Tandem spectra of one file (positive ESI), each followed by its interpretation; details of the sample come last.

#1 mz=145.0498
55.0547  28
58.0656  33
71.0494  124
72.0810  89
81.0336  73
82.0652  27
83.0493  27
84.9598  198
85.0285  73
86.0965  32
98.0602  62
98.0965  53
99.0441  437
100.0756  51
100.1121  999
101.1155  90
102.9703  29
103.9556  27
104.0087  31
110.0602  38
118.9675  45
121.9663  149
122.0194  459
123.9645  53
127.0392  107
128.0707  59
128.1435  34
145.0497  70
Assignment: Composition C6H9O4+; not identified further. Much of the strong signal is not assigned to this ion. Retention time: 0.1 min.

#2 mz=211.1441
58.0656  358 = C3H8N+
70.0655  109 = C4H8N+
72.0811  68 = C4H10N+
83.0605  100 = C4H7N2+
86.0602  87 = C4H8NO+
86.0966  167 = C5H12N+
87.0442  58 = C4H7O2+
88.0758  125 = C4H10NO+
89.0598  572
98.0601  79 = C5H8NO+
105.0337  434 = C7H5O+
107.0856  82 = C8H11+
113.9640  87
114.0916  62 = C6H12NO+
118.1123  60
125.0713  98 = C6H9N2O+
126.0917  80 = C7H12NO+
133.0862  247
149.0599  999
150.0635  137
151.0966  85
153.0661  63 = C7H9N2O2+
153.1029  57 = C8H13N2O+
179.1181  57 = C10H15N2O+
193.1342  200 = C11H17N2O+
195.0770  89
195.1230  361
211.1443  473 = precursor
Assignment: C11H19N2O2+; most likely C11H18N2O2 as [M+H]+. No structure assigned. Retention time: 0.6 min.

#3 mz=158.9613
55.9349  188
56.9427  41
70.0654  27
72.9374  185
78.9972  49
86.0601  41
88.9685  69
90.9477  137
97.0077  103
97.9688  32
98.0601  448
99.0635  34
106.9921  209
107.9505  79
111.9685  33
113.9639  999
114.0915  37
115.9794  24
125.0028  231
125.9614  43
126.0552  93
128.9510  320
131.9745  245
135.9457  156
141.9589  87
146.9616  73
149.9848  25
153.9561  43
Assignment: Reads as inorganic or metal-containing ion. Retention time: 0.8 min.

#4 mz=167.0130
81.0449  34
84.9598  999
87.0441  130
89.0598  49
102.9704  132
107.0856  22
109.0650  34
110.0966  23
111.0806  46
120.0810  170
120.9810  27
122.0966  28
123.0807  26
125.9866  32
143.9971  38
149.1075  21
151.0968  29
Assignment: Reads as inorganic or metal-containing ion. Retention time: 0.6 min.

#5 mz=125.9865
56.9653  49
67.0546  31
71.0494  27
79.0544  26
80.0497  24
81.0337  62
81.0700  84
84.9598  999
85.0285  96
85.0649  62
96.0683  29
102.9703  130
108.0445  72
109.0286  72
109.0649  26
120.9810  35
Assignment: Probably not a sample metabolite as such: calcium adduct ion, CaC3H4NO2+. Retention time: 0.6 min.

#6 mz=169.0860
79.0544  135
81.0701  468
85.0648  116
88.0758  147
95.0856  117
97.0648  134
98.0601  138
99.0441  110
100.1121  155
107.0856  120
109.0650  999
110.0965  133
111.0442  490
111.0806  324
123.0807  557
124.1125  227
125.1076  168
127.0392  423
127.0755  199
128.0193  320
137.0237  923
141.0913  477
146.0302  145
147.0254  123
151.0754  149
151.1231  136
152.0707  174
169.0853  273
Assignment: Precursor loses CO to 141.0913, C3H6 to 127.0392, CH2O2 to 123.0807, C2H4O2 to 109.0650. Small ions: 141.0913 C8H13O2+, 127.0755 C7H11O2+, 127.0392 C6H7O3+, 123.0807 C8H11O+, 111.0806 C7H11O+, 111.0442 C6H7O2+, 109.0650 C7H9O+, 107.0856 C8H11+, 99.0441 C5H7O2+, 98.0601 C5H8NO+, 97.0648 C6H9O+, 95.0856 C7H11+, 88.0758 C4H10NO+, 85.0648 C5H9O+, 81.0701 C6H9+, 79.0544 C6H7+. Retention time: 0.8 min.

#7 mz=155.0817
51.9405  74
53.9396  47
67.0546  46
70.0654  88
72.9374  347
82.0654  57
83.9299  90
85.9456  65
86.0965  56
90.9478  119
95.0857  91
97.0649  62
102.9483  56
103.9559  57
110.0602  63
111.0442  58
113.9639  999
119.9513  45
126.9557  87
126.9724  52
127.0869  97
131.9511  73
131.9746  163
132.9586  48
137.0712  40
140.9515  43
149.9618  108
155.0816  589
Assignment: C7H11N2O2+; most likely C7H10N2O2 as [M+H]+. No structure assigned. Much of the strong signal is not assigned to this ion. Retention time: 0.2 min.

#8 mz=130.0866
56.0500  95 = C3H6N+
57.0340  179 = C3H5O+
67.0546  94 = C5H7+
69.0702  67 = C5H9+
70.0655  92 = C4H8N+
71.0495  430 = C4H7O+
72.9374  206
74.0239  73 = C2H4NO2+
78.9973  66
84.0445  999 = C4H6NO+
84.0809  279 = C5H10N+
85.0649  189 = C5H9O+
86.0601  67 = C4H8NO+
86.0965  202 = C5H12N+
87.0041  366
88.0758  152 = C4H10NO+
88.9526  68
89.9399  69
97.0076  217
98.0601  230 = C5H8NO+
99.0442  60 = C5H7O2+
107.9505  87
112.0758  154 = C6H10NO+
113.0598  206 = C6H9O2+
113.9639  362
120.0238  94
125.9612  60
130.0866  443 = precursor
Assignment: C6H12NO2+; most likely C6H11NO2 as [M+H]+. No structure assigned. Retention time: 0.6 min.

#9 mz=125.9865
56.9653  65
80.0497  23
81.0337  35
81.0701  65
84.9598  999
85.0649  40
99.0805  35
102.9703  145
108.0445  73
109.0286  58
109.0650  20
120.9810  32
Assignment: Probably not a sample metabolite as such: calcium adduct ion, CaC3H4NO2+. Retention time: 0.8 min.

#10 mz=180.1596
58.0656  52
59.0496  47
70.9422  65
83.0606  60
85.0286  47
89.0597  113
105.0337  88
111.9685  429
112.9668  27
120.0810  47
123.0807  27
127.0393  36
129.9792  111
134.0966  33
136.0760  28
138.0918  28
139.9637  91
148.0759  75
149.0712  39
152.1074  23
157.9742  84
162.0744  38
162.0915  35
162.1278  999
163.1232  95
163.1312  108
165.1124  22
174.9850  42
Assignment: Best ion formula, uncertain: C8H22NO3+. This ion alone may not settle the call. Much of the strong signal is not assigned to this ion. Retention time: 0.6 min.

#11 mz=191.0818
58.0654  9
59.0497  11 = C3H7O+
73.0287  10 = C3H5O2+
87.0441  36 = C4H7O2+
89.0596  17
105.9629  17
107.0703  12
113.0598  13 = C6H9O2+
116.9663  16
123.9646  8
127.0305  7
128.0195  31
130.0655  26 = C9H8N+
131.0606  9 = C8H7N2+
131.0699  9
137.0601  11 = C8H9O2+
139.9825  28
146.0601  13 = C9H8NO+
146.0966  20
152.0706  24 = C8H10NO2+
158.0601  13
163.0865  8
164.9333  8
167.9771  40
174.0916  10
176.0583  218 = C9H8N2O2+•
177.0618  18
191.0818  999 = precursor
Assignment: C10H11N2O2+; most likely C10H10N2O2 as [M+H]+. No structure assigned. This scan alone may not settle the call. Retention time: 0.8 min.

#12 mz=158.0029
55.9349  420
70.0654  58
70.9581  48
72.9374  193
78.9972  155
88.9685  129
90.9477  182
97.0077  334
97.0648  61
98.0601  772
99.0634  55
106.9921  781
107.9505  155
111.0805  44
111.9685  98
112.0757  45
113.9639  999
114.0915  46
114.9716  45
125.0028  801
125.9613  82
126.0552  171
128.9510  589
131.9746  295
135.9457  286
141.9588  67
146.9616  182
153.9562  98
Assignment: Probably not a sample metabolite as such: iron adduct ion, FeC5H10O2+. This scan alone may not settle the call. Retention time: 0.9 min.

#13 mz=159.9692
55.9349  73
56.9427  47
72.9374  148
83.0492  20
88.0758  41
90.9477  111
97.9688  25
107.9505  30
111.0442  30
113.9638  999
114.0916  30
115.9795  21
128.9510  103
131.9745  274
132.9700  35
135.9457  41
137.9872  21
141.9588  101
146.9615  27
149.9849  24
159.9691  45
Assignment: Reads as inorganic or metal-containing ion. Retention time: 0.7 min.

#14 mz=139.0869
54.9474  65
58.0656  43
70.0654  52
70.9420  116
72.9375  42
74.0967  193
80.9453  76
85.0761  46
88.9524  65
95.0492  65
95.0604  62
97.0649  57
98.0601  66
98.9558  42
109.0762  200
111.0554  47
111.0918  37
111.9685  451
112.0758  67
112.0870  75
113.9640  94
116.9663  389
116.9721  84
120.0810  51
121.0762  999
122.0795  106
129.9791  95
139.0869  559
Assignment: C7H11N2O+; most likely C7H10N2O as [M+H]+. No structure assigned. Retention time: 0.6 min.

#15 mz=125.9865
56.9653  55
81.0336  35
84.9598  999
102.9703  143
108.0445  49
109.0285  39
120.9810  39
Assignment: Probably not a sample metabolite as such: calcium adduct ion, CaC3H4NO2+. Retention time: 0.1 min.

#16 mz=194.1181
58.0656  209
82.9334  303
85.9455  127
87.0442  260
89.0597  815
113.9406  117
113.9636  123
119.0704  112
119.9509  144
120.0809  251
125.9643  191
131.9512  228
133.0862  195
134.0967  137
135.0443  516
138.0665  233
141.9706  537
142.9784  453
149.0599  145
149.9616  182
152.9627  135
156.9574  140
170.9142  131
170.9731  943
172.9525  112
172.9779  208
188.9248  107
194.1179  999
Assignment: Composition C11H16NO2+; not identified further. This scan alone may not settle the call. Much of the strong signal is not assigned to this ion. Retention time: 0.9 min.

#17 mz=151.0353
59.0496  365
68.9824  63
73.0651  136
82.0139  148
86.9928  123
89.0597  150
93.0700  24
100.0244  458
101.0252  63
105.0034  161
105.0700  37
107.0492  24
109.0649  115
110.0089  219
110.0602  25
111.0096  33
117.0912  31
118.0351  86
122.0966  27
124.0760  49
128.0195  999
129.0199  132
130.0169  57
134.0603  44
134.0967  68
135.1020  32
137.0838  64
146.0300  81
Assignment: Probably not a sample metabolite as such: magnesium adduct ion, MgC5H7N2O2+. This scan alone may not settle the call. Retention time: 0.9 min.

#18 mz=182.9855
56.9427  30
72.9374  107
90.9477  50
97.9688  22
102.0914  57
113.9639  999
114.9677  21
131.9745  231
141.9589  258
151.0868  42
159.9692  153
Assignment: Reads as inorganic or metal-containing ion. Retention time: 0.6 min.

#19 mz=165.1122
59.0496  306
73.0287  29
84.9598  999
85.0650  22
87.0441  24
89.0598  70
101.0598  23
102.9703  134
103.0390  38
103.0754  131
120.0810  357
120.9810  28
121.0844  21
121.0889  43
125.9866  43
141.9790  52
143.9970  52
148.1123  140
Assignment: Small ions: 120.0810 C8H10N+, 103.0754 C5H11O2+, 89.0598 C4H9O2+, 59.0496 C3H7O+. Commonly read as 120.0810 (phenylalanine immonium), though other structures fit. Retention time: 0.9 min.

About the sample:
Run details: a blank or control run
